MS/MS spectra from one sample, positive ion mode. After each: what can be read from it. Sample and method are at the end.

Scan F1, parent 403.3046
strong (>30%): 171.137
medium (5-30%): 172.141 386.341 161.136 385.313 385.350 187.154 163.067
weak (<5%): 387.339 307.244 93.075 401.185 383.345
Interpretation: Tentatively Triethylene glycol bis(2-ethylhexanoate), CCCCC(CC)C(=O)OCCOCCOCCOC(=O)C(CC)CCCC or a related isomer (C22H42O6, [M+H]+). It comes off at 445 s.
Possible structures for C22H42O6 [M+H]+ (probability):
  Triethylene glycol bis(2-ethylhexanoate), CCCCC(CC)C(=O)OCCOCCOCCOC(=O)C(CC)CCCC, p=0.47
  CCCCC(CC)C(=O)OC(C)OCCOC(C)OC(=O)C(CC)CCCC, p=0.05
  CCCC(CCC)C(=O)OCCOCCOCCOC(=O)C(CCC)CCC (in silico), p=0.03
  not listed, p=0.45
Annotated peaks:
  171.137 = C10H19O2+

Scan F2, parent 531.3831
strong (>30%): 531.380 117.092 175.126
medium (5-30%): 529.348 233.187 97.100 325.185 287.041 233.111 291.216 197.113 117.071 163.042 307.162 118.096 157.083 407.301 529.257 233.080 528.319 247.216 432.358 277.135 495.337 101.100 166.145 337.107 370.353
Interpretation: Fragments with one fitting formula: 97.100 C7H13+. No formula scored well. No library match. It comes off at 429 s.

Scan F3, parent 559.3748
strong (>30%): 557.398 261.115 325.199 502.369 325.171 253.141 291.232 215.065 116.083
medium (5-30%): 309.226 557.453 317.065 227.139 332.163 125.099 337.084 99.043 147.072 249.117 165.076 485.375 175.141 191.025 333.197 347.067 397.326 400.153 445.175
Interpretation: Mass differences fit C2H2O3 to 485.375, C6H10O5 to 397.326. No formula scored well. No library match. It comes off at 436 s.

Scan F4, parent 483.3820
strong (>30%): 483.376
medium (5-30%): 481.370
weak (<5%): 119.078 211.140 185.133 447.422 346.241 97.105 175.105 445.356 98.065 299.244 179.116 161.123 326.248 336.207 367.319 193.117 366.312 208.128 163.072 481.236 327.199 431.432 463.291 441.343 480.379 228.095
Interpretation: Ion formula probably C30H52NaO3+. Another ion of the same compound would help confirm this. It comes off at 501 s.

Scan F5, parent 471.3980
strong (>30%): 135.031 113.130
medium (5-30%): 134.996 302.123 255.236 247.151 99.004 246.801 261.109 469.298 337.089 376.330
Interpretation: Ion formula probably C28H55O5+. Another ion of the same compound would help confirm this. Some main peaks are unassigned, so the spectrum may be mixed. It comes off at 570 s.

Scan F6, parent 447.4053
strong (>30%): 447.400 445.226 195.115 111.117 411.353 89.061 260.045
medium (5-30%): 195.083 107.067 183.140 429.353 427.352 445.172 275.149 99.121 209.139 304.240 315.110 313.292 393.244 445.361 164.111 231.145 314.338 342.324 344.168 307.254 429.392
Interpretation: Ion formula probably C26H55O5+. This scan alone may not settle the call. Some main peaks are unassigned, so the spectrum may be mixed. It comes off at 516 s.

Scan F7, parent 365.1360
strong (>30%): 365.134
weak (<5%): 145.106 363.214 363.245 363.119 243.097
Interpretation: The ion is C20H22NaO5+. Another ion of the same compound would help confirm this. It comes off at 551 s.

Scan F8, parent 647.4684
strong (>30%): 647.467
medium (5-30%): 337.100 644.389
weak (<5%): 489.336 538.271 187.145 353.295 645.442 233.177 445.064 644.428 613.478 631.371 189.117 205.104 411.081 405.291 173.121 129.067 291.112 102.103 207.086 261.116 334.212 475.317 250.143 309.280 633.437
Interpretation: Mass differences fit H2S to 613.478. Fragments with one fitting formula: 102.103 C4H12N3+. No formula scored well. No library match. It comes off at 456 s.

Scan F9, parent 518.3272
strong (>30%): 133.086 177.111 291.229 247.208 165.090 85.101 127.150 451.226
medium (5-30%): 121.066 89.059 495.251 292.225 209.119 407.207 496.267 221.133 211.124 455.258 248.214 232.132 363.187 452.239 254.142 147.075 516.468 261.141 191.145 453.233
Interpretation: Fragments with one fitting formula: 147.075 C5H11N2O3+, 89.059 C4H9O2+, 85.101 C6H13+. Often a marker: 89.059 (polyethylene glycol unit); isomers are possible. No formula scored well. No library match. It comes off at 379 s.

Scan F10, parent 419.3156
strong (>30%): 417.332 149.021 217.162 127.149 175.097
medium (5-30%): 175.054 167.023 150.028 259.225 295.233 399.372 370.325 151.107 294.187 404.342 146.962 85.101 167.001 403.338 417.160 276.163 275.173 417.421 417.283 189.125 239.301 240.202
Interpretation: Ion formula probably C26H43O4+. Some main peaks are unassigned, so the spectrum may be mixed. It comes off at 528 s.

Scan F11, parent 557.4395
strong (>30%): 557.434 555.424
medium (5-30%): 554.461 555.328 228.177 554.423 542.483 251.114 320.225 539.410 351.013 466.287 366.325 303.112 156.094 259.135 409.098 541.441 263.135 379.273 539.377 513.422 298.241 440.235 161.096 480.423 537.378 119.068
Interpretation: Ion formula probably C30H62NaO7+. Another ion of the same compound would help confirm this. It comes off at 514 s.

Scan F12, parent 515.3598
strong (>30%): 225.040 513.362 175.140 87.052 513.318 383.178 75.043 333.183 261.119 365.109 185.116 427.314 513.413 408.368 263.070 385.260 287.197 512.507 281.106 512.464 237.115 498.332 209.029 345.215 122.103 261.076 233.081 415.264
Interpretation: Mass differences fit NH3 to 498.332. Fragments with one fitting formula: 75.043 C3H7O2+. No formula scored well. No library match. It comes off at 443 s.

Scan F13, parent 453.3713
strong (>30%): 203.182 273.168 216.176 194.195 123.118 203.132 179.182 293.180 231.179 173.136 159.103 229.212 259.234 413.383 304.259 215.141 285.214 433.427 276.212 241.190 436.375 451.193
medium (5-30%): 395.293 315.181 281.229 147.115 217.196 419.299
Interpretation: Ion formula probably C31H49O2+. This scan alone may not settle the call. Some main peaks are unassigned, so the spectrum may be mixed. It comes off at 540 s.

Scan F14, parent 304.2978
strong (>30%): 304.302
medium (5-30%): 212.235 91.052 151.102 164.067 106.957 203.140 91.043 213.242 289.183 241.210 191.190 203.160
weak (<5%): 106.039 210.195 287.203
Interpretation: Ion formula probably C21H38N+. It comes off at 357 s.

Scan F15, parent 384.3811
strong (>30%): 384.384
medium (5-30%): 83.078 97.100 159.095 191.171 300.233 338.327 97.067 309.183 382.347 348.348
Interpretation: Ion formula probably C24H50NO2+. This scan alone may not settle the call. It comes off at 540 s.

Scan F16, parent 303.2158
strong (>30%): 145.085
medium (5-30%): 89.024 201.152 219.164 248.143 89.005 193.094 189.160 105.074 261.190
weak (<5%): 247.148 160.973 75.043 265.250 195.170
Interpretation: [M+H]+ of C16H30O5; best candidate, uncertain: dibutyl 2-butoxybutanedioate, CCCCOC(=O)CC(OCCCC)C(=O)OCCCC. This scan alone may not settle the call. It comes off at 411 s.
Possible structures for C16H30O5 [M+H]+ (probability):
  dibutyl 2-butoxybutanedioate, CCCCOC(=O)CC(OCCCC)C(=O)OCCCC, p=0.67
  bis(2-methylpropyl) 2-(2-methylpropoxy)butanedioate, CC(C)COC(=O)CC(OCC(C)C)C(=O)OCC(C)C, p=0.03
  not listed, p=0.30
Annotated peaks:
  145.085 = C7H13O3+
  89.024 = C3H5O3+
  75.043 = C3H7O2+

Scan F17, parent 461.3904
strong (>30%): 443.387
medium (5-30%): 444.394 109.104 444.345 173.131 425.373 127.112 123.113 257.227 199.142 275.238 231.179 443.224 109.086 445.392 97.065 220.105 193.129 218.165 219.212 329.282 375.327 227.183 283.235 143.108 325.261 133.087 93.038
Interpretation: Mass differences fit 2 H2O to 425.373. Fragments with one fitting formula: 143.108 C8H15O2+. No formula scored well. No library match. It comes off at 510 s.

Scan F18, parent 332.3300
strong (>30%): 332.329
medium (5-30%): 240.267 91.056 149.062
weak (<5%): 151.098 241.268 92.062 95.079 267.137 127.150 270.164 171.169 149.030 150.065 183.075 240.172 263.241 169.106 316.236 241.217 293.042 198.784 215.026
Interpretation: Ion formula probably C23H42N+. This scan alone may not settle the call. It comes off at 392 s.

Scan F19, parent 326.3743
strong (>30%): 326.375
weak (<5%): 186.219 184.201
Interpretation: The ion is C22H48N+. This scan alone may not settle the call. It comes off at 408 s.

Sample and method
Organism: Homo sapiens
Instrument: maXis
Run details: clinical group: deceased; method: reverse phase C18, positive ESI, maXis II; material: skin swab; extract: 80% methanol; treatment: decomposition of donor body outdoors
Dataset: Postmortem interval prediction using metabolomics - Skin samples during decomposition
